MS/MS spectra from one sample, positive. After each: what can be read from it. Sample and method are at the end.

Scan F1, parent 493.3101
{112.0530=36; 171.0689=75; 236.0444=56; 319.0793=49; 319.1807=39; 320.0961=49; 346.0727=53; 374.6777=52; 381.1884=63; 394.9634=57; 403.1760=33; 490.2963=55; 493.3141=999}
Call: Ion formula probably C26H46NaO7+. Another ion of the same compound would help confirm this. Observed at 403 s.

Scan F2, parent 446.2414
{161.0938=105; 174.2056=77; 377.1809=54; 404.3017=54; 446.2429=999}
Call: Ion formula probably C24H38ClNNaO3+. Another ion of the same compound would help confirm this. Observed at 453 s.

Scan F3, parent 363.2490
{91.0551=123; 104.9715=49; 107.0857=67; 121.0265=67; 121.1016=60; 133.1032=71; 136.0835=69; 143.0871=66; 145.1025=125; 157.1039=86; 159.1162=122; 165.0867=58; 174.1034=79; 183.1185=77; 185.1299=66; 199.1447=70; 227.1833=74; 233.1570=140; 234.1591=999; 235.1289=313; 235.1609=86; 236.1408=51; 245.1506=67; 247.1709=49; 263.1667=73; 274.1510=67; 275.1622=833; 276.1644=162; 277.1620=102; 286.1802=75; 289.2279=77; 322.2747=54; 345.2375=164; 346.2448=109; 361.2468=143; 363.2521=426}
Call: C20H36NaO4+; most likely C20H36O4 as [M+Na]+. No structure assigned. (p = 0.88). Observed at 557 s.
Peaks: 91.0551 C7H7+; 107.0857 C8H11+; 121.0265 C5H6NaO2+; 121.1016 C9H13+; 143.0871 C11H11+; 145.1025 C11H13+; 165.0867 C8H14NaO2+; 183.1185 C14H15+; 235.1289 C12H20NaO3+; 245.1506 C14H22NaO2+; 275.1622 C15H24NaO3+ (C5H12O lost); 345.2375 C20H34NaO3+ (H2O lost)

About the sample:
Organism: Cyanobacteria
Acquired on: maXis
Preparation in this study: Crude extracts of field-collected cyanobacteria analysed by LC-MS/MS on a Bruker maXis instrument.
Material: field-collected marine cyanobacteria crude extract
Method: maXis LC-MS/MS
Study: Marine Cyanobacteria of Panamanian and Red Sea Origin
Tags: cyanobacteria
Repository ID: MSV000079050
